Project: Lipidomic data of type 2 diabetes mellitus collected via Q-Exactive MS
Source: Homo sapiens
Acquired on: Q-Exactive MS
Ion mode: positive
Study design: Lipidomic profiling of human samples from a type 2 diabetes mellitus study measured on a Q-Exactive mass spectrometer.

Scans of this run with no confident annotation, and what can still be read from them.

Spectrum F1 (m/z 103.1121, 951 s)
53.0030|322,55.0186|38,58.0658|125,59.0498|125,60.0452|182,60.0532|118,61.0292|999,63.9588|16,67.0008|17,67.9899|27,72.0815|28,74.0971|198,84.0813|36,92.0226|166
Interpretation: Small ions: 74.0971 C4H12N+, 59.0498 C3H7O+.

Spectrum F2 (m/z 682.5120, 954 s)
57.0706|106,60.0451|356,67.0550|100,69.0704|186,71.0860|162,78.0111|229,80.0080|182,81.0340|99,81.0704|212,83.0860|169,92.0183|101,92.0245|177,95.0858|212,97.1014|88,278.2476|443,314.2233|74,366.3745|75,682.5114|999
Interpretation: Small ions: 97.1014 C7H13+, 95.0858 C7H11+, 92.0245 C4H2N3+, 83.0860 C6H11+, 81.0704 C6H9+, 81.0340 C5H5O+, 71.0860 C5H11+, 69.0704 C5H9+.

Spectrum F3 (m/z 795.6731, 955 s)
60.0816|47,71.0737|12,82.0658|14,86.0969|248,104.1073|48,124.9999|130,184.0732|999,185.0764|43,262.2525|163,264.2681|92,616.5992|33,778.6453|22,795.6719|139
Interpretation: A weak lead: SM 42:2;O2, C47H93N2O6P, [M+H-H2O]+. Another ion of the same compound would help confirm this.
Assigned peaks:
  795.6719 precursor
  184.0732 C5H15NO4P+
  124.9999 C2H6O4P+
  104.1073 C5H14NO+
  86.0969 C5H12N+
  60.0816 C3H10N+

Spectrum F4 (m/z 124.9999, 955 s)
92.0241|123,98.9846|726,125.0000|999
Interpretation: Ion C2H6O4P+, likely [M+H]+ of C2H5O4P; structure open.
Assigned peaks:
  125.0000 precursor
  98.9846 H4O4P+

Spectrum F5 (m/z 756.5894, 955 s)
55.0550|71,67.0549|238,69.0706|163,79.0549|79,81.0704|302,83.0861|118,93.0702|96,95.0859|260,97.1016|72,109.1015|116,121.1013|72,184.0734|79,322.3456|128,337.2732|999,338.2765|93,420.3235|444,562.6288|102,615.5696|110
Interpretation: Composition C43H83NO7P+; not identified further. Class: Glycerophospholipids.
Assigned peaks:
  562.6288 C39H80N+
  420.3235 C22H47NO4P+
  184.0734 C5H15NO4P+
  121.1013 C9H13+
  109.1015 C8H13+
  97.1016 C7H13+
  95.0859 C7H11+
  93.0702 C7H9+
  83.0861 C6H11+
  81.0704 C6H9+
  79.0549 C6H7+
  69.0706 C5H9+
  67.0549 C5H7+
  55.0550 C4H7+

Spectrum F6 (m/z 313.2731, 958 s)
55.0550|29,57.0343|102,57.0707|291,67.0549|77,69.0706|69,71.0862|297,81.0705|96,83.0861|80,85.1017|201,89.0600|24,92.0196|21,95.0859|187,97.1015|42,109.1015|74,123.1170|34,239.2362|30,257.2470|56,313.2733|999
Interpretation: Probably MG 16:0, C19H38O4, as [M+H-H2O]+.
Assigned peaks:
  313.2733 precursor
  123.1170 C9H15+
  109.1015 C8H13+
  97.1015 C7H13+
  95.0859 C7H11+
  85.1017 C6H13+
  83.0861 C6H11+
  81.0705 C6H9+
  71.0862 C5H11+
  69.0706 C5H9+
  67.0549 C5H7+
  57.0707 C4H9+
  57.0343 C3H5O+
  55.0550 C4H7+

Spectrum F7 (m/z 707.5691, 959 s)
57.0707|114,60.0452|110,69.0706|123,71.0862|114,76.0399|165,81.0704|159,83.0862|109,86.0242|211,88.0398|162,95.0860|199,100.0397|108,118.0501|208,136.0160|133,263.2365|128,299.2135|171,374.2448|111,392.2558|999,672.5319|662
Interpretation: Small ions: 118.0501 C4H8NO3+, 100.0397 C4H6NO2+, 95.0860 C7H11+, 88.0398 C3H6NO2+, 86.0242 C3H4NO2+, 83.0862 C6H11+, 81.0704 C6H9+, 76.0399 C2H6NO2+, 71.0862 C5H11+.

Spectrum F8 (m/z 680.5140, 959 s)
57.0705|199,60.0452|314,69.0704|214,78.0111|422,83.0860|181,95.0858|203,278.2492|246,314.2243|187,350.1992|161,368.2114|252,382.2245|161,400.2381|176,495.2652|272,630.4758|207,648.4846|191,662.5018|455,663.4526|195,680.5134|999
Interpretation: Small ions: 95.0858 C7H11+, 83.0860 C6H11+, 69.0704 C5H9+, 57.0705 C4H9+.
